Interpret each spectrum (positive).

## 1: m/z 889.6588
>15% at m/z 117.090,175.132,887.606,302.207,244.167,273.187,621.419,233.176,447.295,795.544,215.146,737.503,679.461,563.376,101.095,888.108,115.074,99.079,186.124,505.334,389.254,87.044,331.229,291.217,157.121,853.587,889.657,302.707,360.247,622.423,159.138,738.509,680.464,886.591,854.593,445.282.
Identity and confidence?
Fragments with one fitting formula: 159.138 C9H19O2+, 87.044 C4H7O2+. RT 560 s.

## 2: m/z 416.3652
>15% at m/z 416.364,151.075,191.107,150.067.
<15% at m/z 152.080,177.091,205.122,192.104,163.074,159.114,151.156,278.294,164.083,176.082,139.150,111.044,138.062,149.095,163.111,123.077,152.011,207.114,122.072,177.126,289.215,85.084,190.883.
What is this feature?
Candidate ion formulas, none certain: C24H51NO2P+ 0.10. RT 566 s.

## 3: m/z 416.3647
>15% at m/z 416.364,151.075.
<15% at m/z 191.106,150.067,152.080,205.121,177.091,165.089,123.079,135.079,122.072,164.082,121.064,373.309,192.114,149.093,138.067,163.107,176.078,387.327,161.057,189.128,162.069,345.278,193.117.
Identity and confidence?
Candidate ion formulas, none certain: C24H51NO2P+ 0.09. RT 565 s.

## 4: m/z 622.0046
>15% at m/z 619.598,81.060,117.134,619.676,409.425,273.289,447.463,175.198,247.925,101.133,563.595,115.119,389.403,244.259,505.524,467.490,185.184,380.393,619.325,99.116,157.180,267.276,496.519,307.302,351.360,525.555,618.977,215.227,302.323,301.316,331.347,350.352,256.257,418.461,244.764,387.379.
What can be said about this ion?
Fragments with one fitting formula: 101.133 C7H17+, 99.116 C7H15+. RT 571 s.

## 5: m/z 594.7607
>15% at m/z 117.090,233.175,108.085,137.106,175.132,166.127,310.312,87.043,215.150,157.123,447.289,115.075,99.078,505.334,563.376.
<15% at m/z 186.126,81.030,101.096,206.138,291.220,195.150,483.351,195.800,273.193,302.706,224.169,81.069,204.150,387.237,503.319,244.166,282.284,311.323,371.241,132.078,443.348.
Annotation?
Fragments with one fitting formula: 157.123 C9H17O2+, 87.043 C4H7O2+, 81.069 C6H9+. RT 561 s.

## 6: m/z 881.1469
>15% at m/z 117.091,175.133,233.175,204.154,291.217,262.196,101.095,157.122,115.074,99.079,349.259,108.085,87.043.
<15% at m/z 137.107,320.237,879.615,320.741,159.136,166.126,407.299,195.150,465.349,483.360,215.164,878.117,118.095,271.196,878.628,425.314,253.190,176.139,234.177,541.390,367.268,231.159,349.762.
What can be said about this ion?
Fragments with one fitting formula: 157.122 C9H17O2+, 137.107 C8H13N2+. RT 560 s.

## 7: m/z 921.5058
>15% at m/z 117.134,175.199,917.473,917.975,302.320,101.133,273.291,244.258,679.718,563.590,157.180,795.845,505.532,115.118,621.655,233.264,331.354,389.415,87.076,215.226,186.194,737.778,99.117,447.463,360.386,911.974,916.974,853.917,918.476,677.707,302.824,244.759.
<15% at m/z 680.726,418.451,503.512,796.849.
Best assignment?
Fragments with one fitting formula: 101.133 C7H17+, 99.117 C7H15+. RT 572 s.

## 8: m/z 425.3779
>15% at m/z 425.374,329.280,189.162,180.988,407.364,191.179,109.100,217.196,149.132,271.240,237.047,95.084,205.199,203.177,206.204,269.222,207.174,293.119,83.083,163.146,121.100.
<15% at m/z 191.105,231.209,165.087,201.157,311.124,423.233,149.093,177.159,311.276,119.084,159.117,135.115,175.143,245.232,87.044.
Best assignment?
Ion formula C30H49O+; adduct and structure open. Much of the strong signal is not assigned to this ion. RT 556 s.

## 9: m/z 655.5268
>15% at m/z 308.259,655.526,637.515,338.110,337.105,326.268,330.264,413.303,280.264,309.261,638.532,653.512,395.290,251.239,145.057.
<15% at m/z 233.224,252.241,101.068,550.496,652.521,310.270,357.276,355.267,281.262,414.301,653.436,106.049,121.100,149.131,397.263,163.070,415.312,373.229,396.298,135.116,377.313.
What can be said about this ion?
C37H71N2O7+; most likely C37H70N2O7 as [M+H]+. No structure assigned. Likely class: Carboxylic acids and derivatives. Confidence 0.83. RT 564 s.
Chance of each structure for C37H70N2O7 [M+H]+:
  0.21 CC(C)CCCCCCCCCCCC(=O)OC(CCCCCCCCCCCC(C)C)CC(=O)NCC(=O)NC(CO)C(=O)O
  0.16 NAGlySer 15:0/17:0, CCCCCCCCCCCCCCC(=O)OC(CCCCCCCC)CCCCCCCC(=O)NCC(=O)NC(CO)C(=O)O
  0.05 CCCC(C)CCCCCCCCCC(CC(=O)NCC(=O)NC(CO)C(=O)O)OC(=O)CCCCCCCCCCCC(C)C
  0.58 other
Annotated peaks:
  106.049 C3H8NO3+
  135.116 C10H15+
  280.264 C18H34NO+
  308.259 C19H34NO2+
  326.268 C19H36NO3+
  330.264 C18H36NO4+
  357.276 C19H37N2O4+
  395.290 C22H39N2O4+
  413.303 C22H41N2O5+
  637.515 C37H69N2O6+ (H2O lost)
  655.526 C37H71N2O7+ (precursor)

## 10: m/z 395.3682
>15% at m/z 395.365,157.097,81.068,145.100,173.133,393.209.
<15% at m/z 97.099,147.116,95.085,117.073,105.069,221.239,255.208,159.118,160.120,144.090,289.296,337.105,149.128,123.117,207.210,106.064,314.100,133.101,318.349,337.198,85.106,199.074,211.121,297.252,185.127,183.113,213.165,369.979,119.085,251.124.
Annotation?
Best ion formula, uncertain: C29H47+. A better scan would help confirm this. RT 559 s.

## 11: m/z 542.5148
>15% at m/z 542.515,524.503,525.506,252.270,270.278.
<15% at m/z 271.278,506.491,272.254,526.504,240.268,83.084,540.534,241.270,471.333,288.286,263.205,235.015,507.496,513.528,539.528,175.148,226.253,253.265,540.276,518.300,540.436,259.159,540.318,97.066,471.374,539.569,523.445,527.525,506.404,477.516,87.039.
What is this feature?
A weak lead: Cer 33:0;O3, C33H67NO4, [M+H]+. A better scan would help confirm this. Confidence 0.69. RT 566 s.
Annotated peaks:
  240.268 C16H34N+
  270.278 C17H36NO+
  506.491 C33H64NO2+ (2 H2O lost)
  524.503 C33H66NO3+ (H2O lost)
  542.515 C33H68NO4+ (precursor)

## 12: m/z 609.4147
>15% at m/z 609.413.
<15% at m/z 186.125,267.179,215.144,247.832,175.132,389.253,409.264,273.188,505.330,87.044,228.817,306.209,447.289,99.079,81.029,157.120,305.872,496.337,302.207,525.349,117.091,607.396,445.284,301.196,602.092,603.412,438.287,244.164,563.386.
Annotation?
Fragments with one fitting formula: 117.091 C6H13O2+, 87.044 C4H7O2+. RT 561 s.

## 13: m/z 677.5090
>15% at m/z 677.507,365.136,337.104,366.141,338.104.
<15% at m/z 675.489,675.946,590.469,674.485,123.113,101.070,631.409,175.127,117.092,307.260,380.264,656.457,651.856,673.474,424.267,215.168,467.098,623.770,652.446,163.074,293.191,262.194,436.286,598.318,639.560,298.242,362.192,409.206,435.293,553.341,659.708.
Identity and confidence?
Best ion formula, uncertain: C37H70N2NaO7+. RT 564 s.

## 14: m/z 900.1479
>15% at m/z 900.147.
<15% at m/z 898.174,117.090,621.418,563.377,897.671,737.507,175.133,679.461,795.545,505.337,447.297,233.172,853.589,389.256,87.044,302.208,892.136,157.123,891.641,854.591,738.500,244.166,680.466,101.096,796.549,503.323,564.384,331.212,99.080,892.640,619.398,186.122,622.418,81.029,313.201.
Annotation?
Fragments with one fitting formula: 157.123 C9H17O2+, 87.044 C4H7O2+. RT 559 s.

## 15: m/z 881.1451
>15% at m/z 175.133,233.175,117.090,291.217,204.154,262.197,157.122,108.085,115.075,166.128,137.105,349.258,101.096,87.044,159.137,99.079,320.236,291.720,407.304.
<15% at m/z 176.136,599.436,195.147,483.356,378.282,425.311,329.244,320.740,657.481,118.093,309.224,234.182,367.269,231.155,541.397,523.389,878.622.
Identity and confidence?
Fragments with one fitting formula: 157.122 C9H17O2+, 87.044 C4H7O2+. RT 561 s.

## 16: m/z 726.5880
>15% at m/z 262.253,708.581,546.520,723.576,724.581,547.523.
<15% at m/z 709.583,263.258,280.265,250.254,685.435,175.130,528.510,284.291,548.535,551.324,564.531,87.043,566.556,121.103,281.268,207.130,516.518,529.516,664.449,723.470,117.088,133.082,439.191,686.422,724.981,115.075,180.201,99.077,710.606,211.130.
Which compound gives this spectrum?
A weak lead: HexCer 36:2;O2, C42H79NO8, [M+H]+. Confidence 0.63. RT 557 s.
Annotated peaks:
  250.254 C17H32N+
  262.253 C18H32N+
  280.265 C18H34NO+

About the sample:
Organism or sample type: Homo sapiens
MS platform: maXis
Study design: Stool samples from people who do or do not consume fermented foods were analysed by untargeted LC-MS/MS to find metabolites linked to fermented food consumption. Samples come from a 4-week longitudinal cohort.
Material: feces
Study: Danone fermentation study
